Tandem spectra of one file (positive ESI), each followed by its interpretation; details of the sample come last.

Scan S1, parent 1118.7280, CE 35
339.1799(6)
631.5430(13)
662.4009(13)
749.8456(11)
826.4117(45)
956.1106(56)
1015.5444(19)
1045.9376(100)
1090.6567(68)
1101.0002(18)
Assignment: Best ion formula, uncertain: C60H96N9O11+. This ion alone may not settle the call. Much of the strong signal is not assigned to this ion. It comes off at 38.0 min.

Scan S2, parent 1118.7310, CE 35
333.4026(23)
620.2563(19)
682.0960(20)
783.2376(26)
794.3784(52)
819.2620(19)
839.1792(8)
857.8804(46)
896.6764(100)
907.1034(51)
976.5729(57) <C52H78N7O11+>
1004.5759(58) <C52H78N9O11+>
1090.3430(26)
1091.9062(27)
Assignment: Best ion formula, uncertain: C60H96N9O11+. This ion alone may not settle the call. It comes off at 39.2 min.

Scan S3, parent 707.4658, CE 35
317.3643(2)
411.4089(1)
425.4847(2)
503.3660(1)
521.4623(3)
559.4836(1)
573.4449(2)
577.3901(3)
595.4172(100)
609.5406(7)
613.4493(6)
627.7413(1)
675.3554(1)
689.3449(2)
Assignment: Best ion formula, uncertain: C38H69NaO8P+. This ion alone may not settle the call. It comes off at 41.6 min.

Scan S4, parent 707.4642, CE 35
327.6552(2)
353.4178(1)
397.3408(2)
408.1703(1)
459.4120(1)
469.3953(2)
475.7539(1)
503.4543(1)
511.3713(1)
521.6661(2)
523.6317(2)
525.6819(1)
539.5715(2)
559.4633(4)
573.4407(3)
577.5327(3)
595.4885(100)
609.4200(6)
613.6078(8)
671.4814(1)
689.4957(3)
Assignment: Best ion formula, uncertain: C38H69NaO8P+. This ion alone may not settle the call. It comes off at 39.3 min.

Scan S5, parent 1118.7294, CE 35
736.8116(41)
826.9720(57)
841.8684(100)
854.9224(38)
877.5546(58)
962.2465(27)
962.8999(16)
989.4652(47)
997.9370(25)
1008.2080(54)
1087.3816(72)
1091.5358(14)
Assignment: Best ion formula, uncertain: C60H96N9O11+. This ion alone may not settle the call. Much of the strong signal is not assigned to this ion. It comes off at 40.4 min.

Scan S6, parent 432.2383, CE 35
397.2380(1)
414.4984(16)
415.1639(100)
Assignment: Best ion formula, uncertain: C24H34NO6+. A better scan would help confirm this. Much of the strong signal is not assigned to this ion. It comes off at 40.5 min.

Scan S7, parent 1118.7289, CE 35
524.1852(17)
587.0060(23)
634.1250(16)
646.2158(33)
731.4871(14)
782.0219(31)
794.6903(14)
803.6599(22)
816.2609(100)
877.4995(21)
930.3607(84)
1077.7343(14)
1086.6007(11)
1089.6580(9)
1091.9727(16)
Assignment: Best ion formula, uncertain: C60H96N9O11+. This ion alone may not settle the call. Much of the strong signal is not assigned to this ion. It comes off at 40.9 min.

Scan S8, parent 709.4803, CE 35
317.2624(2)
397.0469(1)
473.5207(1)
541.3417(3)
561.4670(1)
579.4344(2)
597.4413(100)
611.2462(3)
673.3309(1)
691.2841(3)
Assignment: [M+H]+ of C40H69O8P; a weak lead is CCC=CCC=CCC=CCCCCCCCC(=O)OC(COC(=O)CCCCCCCC=CCC=CCCCCC)COP(=O)(O)OC or something close to it. A better scan would help confirm this. It comes off at 38.5 min.
Candidates for C40H69O8P [M+H]+, with the chance of each: CCC=CCC=CCC=CCCCCCCCCCC(=O)OC(COC(=O)CCCCCCCC=CCC=CCCC)COP(=O)(O)OC (11%); CCC=CCC=CCC=CCC=CCCCCCCCCC(=O)OC(COC(=O)CCCCCCCC=CCCCC)COP(=O)(O)OC (7%); CCC=CCC=CCC=CCCCCCCCC(=O)OC(COC(=O)CCCCCCCC=CCC=CCCCCC)COP(=O)(O)OC (7%); CCC=CCC=CCC=CCC=CCCCCCCC(=O)OC(COC(=O)CCCCCCCC=CCCCCCC)COP(=O)(O)OC (6%); CCC=CCC=CCC=CCCCCCC(=O)OC(COC(=O)CCCCCCCCCC=CCC=CCCCCC)COP(=O)(O)OC (5%); something else (64%)

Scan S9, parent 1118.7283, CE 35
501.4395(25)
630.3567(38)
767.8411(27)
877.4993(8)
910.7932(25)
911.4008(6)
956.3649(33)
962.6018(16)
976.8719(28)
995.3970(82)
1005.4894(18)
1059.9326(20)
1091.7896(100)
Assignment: Best ion formula, uncertain: C60H96N9O11+. This ion alone may not settle the call. Much of the strong signal is not assigned to this ion. It comes off at 38.6 min.

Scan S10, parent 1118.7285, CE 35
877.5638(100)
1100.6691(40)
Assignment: Best ion formula, uncertain: C60H96N9O11+. This ion alone may not settle the call. It comes off at 38.0 min.

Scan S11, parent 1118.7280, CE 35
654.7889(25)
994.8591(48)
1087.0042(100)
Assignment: Best ion formula, uncertain: C60H96N9O11+. This ion alone may not settle the call. Much of the strong signal is not assigned to this ion. It comes off at 40.1 min.

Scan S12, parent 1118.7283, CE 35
488.3710(15)
520.3275(33)
681.4481(43)
711.0065(18)
765.0148(61)
881.5521(100)
948.5198(70) <C48H70N9O11+>
956.5538(62)
1060.6887(14)
1090.7046(17)
1091.4988(51)
1100.6863(77)
Assignment: Best ion formula, uncertain: C60H96N9O11+. This ion alone may not settle the call. It comes off at 39.9 min.

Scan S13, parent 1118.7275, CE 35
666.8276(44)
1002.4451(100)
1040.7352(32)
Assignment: Best ion formula, uncertain: C60H96N9O11+. This ion alone may not settle the call. Much of the strong signal is not assigned to this ion. It comes off at 39.0 min.

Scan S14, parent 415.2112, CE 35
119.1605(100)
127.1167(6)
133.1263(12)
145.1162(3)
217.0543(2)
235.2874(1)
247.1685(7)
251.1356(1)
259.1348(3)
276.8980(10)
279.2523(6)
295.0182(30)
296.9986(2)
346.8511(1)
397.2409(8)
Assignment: Best ion formula, uncertain: C24H31O6+. This ion alone may not settle the call. Much of the strong signal is not assigned to this ion. It comes off at 40.5 min.

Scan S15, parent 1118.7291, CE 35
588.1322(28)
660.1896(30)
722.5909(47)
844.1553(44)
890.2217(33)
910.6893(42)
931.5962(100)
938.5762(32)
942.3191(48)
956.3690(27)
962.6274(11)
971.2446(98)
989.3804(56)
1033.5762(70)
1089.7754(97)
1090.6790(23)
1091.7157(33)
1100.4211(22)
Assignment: Best ion formula, uncertain: C60H96N9O11+. This ion alone may not settle the call. Much of the strong signal is not assigned to this ion. It comes off at 41.6 min.

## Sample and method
Study organism: Brassica oleracea var. capitata
MS platform: LTQ-FT (Thermo Fisher Scientific)
Sample metadata: tissue: leaf; organism: Brassica oleracea var. capitata; cultivar: K7-705
Dataset: Comparison of leaf metabolites among cabbage varieties
Accession: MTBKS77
